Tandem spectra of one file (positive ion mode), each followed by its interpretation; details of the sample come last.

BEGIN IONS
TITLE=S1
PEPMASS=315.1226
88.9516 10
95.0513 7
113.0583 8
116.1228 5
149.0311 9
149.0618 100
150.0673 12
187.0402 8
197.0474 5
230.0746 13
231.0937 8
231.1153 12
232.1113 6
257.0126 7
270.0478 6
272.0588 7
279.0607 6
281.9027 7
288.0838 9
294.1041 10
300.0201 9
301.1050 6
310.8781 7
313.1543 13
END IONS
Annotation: Composition C18H19O5+; not identified further. This scan alone may not settle the call. Much of the strong signal is not assigned to this ion. tR 4.4 min.

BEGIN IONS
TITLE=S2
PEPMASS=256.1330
105.0338 3 C7H5O+
106.0376 5
115.0502 9
144.0694 3
165.0713 6 C13H9+ (loss of C3H9NO2)
172.0768 3 C11H10NO+ (loss of C5H8O)
173.0763 3
189.0476 8
193.0625 4
198.0867 6
202.0291 6
202.0860 3 C12H12NO2+ (loss of C4H6)
205.0510 3
210.0875 3
211.0641 6
213.0739 3
217.0475 3
217.0760 5
222.0605 4
224.1074 13 C15H14NO+ (loss of CH4O)
225.1102 5
226.0875 63 C14H12NO2+ (loss of C2H6)
227.0915 7
229.0479 11
236.9499 3
238.1259 5
240.1061 8
256.1338 100 C16H18NO2+ (precursor)
END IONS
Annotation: Ion C16H18NO2+, likely [M+H]+ of C16H17NO2; structure open. tR 4.4 min.
Ranked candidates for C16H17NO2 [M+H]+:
- Carbazomycin A, COc1c(C)c(C)c2[nH]c3ccccc3c2c1OC (0.20)
- not listed (0.80)

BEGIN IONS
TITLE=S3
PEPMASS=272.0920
105.0356 1
113.8694 1
172.0777 1
183.0665 1 C9H11O4+ (loss of C6H3N)
192.0417 1
196.1108 1
198.0978 1
200.0716 2 C12H10NO2+ (loss of C3H4O2)
203.0722 1 C12H11O3+ (loss of C3H3NO)
214.0520 4 C12H8NO3+ (loss of C3H6O)
215.0532 1
216.0945 1
224.1071 3
226.0869 5 C14H12NO2+ (loss of CH2O2)
228.0650 4 C13H10NO3+ (loss of C2H4O)
229.0732 10
230.0786 1
239.0626 1
241.1177 2
256.1320 18
257.0703 8
257.1396 1
270.2785 1
272.0921 100 C15H14NO4+ (precursor)
END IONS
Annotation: Ion C15H14NO4+, likely [M+H]+ of C15H13NO4; structure open. tR 4.5 min.
Ranked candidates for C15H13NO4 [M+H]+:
- Pummeline, COc1cc(O)c2c(=O)c3ccc(O)cc3n(C)c2c1 (0.06)
- 1-hydroxy-3,7-dimethoxy-10H-acridin-9-one, COc1cc(O)c2c(=O)c3cc(OC)ccc3[nH]c2c1 (0.04)
- not listed (0.90)

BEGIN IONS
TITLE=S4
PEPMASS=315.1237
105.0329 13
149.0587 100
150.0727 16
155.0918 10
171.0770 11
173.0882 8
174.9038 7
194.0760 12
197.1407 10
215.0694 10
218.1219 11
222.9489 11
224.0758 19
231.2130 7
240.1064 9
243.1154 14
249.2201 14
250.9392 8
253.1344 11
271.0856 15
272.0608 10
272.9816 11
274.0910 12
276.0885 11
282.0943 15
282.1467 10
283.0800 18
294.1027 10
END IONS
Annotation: Tentatively Diethylene glycol dibenzoate, O=C(OCCOCCOC(=O)c1ccccc1)c1ccccc1 or a related isomer (C18H18O5, [M+H]+). Much of the strong signal is not assigned to this ion. tR 4.5 min.

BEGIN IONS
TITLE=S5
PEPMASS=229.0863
134.0222 1
144.0567 1
147.0444 2 C9H7O2+ (loss of C5H6O)
151.0884 1
159.0453 4 C10H7O2+ (loss of C4H6O)
171.0448 1 C11H7O2+ (loss of C3H6O)
172.0530 1
172.0769 1
173.0603 1 C11H9O2+ (loss of C3H4O)
175.0388 19 C10H7O3+ (loss of C4H6)
176.0402 1
182.0703 1
183.0748 1
186.0685 1
186.9578 3
187.0392 6 C11H7O3+ (loss of C3H6)
187.0739 2
189.0526 2
192.0687 1
197.0963 2
201.0531 3 C12H9O3+ (loss of C2H4)
201.0937 1
202.0619 1
204.9624 1
211.0806 2
213.0591 1
214.0619 2
229.0862 100 C14H13O3+ (precursor)
END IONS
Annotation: Ion C14H13O3+, likely [M+H]+ of C14H12O3; structure open. tR 4.5 min.

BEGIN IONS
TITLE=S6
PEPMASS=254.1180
105.0336 100 C7H5O+
106.0375 14
226.0875 7 C14H12NO2+ (loss of C2H4)
254.1189 89 C16H16NO2+ (precursor)
END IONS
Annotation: Composition C16H16NO2+; not identified further. This scan alone may not settle the call. tR 4.5 min.

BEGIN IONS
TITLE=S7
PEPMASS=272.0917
158.8100 1
168.0415 1
168.0820 1 C12H10N+
183.0656 1 C9H11O4+ (loss of C6H3N)
196.0409 1
200.0692 4 C12H10NO2+ (loss of C3H4O2)
201.0762 1
201.1660 1
202.0839 1
207.0635 1
209.0807 1
214.0507 5 C12H8NO3+ (loss of C3H6O)
224.1042 3
226.0895 4
228.0691 2
228.1018 1 C14H14NO2+ (loss of CO2)
229.0038 1
229.0740 19
230.0787 1
240.0633 1
241.1161 1
256.1016 1
256.1332 11
257.0740 8
257.1347 1
258.0700 1
262.9165 1
272.0918 100 C15H14NO4+ (precursor)
END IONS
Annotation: Ion formula probably C15H14NO4+. This scan alone may not settle the call. tR 4.5 min.
Ranked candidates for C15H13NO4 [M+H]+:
- 6,7-dimethoxy-2-methyl-9H-carbazole-1,4-dione, COc1cc2[nH]c3c(c2cc1OC)C(=O)C=C(C)C3=O (0.10)
- Pummeline, COc1cc(O)c2c(=O)c3ccc(O)cc3n(C)c2c1 (0.05)
- 1-hydroxy-5,7-dimethoxy-10H-acridin-9-one, COc1cc(OC)c2[nH]c3cccc(O)c3c(=O)c2c1 (0.05)
- 1-hydroxy-3,7-dimethoxy-10H-acridin-9-one, COc1cc(O)c2c(=O)c3cc(OC)ccc3[nH]c2c1 (0.03)
- not listed (0.77)

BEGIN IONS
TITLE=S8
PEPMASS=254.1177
77.0375 10 C6H5+
84.0803 9 C5H10N+
84.9644 13
105.0342 100 C7H5O+
135.0384 10
195.1185 8 C15H15+ (loss of CHNO2)
197.0952 6 C14H13O+ (loss of C2H3NO)
211.1153 9
226.0872 9 C14H12NO2+ (loss of C2H4)
230.9344 8
239.1482 5
254.1200 85 C16H16NO2+ (precursor)
END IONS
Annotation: Ion formula probably C16H16NO2+. tR 4.5 min.

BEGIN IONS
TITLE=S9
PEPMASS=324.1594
105.0339 100 C7H5O+
148.0804 4
160.0750 4 C10H10NO+
163.0567 4
183.0810 4 C13H11O+
189.0900 4 C12H13O2+
202.1222 42 C13H16NO+
203.1248 4
281.0803 6
297.1094 6
306.1490 6 C20H20NO2+ (loss of H2O)
307.1520 7
308.1591 4
324.1608 39 C20H22NO3+ (precursor)
END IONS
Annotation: Ion formula probably C20H22NO3+. tR 4.5 min.

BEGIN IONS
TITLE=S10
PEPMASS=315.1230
105.0336 39 C7H5O+
109.0681 8
119.0739 11
147.0429 7 C9H7O2+
149.0245 11 C8H5O3+
149.0598 100 C9H9O2+
150.0628 15
151.0699 11
165.0566 12
169.0475 7
178.0751 9
181.0855 13 C10H13O3+
209.0702 11
215.1003 16
224.1006 12
232.9294 7
242.1317 12
246.0776 9
259.0925 7
261.0869 9
282.0882 25
287.1302 9 C17H19O4+ (loss of CO)
290.1257 17
297.0649 7
297.1508 7
298.1442 7
313.1379 8
313.2357 7
END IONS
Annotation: Tentatively Diethylene glycol dibenzoate, O=C(OCCOCCOC(=O)c1ccccc1)c1ccccc1 (C18H18O5, [M+H]+). tR 4.5 min.
Ranked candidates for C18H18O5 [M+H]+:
- Diethylene glycol dibenzoate, O=C(OCCOCCOC(=O)c1ccccc1)c1ccccc1 (0.52)
- not listed (0.48)

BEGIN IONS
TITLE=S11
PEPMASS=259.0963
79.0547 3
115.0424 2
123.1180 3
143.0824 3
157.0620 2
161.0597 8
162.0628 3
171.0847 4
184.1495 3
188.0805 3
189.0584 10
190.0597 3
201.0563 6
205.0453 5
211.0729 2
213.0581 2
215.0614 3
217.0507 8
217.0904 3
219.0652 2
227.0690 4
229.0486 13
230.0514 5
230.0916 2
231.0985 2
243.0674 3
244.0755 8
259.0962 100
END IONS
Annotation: Composition C15H15O4+; not identified further. tR 4.5 min.

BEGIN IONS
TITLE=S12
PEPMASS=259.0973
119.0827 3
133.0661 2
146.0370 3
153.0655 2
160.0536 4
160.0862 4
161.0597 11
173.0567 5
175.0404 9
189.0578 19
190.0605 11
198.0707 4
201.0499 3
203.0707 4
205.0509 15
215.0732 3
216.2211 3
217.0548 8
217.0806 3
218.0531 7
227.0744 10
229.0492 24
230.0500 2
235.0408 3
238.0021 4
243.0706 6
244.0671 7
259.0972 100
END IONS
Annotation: Ion C15H15O4+, likely [M+H]+ of C15H14O4; structure open. tR 4.6 min.

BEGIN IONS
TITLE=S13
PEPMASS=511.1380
245.0814 7 C14H13O4+
267.0630 100 C14H12NaO4+
268.0681 14
285.0736 25
286.0791 4
END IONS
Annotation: Ion formula probably C28H24NaO8+. tR 4.6 min.

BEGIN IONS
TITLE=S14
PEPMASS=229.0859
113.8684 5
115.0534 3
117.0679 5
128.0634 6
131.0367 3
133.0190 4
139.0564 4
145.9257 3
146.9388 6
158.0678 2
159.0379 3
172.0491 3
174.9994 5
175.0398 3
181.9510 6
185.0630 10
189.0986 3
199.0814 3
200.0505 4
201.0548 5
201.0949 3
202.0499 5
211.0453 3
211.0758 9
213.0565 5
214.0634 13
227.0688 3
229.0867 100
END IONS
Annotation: Ion C14H13O3+, likely [M+H]+ of C14H12O3; structure open. tR 4.6 min.

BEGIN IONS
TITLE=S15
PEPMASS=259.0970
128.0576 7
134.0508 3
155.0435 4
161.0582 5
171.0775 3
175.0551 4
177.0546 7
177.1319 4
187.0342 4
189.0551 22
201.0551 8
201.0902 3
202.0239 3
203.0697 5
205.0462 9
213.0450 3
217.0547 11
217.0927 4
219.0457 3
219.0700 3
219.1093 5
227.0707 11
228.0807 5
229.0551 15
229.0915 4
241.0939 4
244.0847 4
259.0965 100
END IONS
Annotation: Composition C15H15O4+; not identified further. tR 4.6 min.

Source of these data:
Sample origin: Citrus sinensis
Mass spectrometer: maXis 4G
Preparation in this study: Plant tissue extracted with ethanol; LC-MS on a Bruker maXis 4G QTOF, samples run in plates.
Health: Unclassified
Strain: Valencia
Genotype: rootstock: Swingle
Material: Roots
Hlb disease rating: 2
Project: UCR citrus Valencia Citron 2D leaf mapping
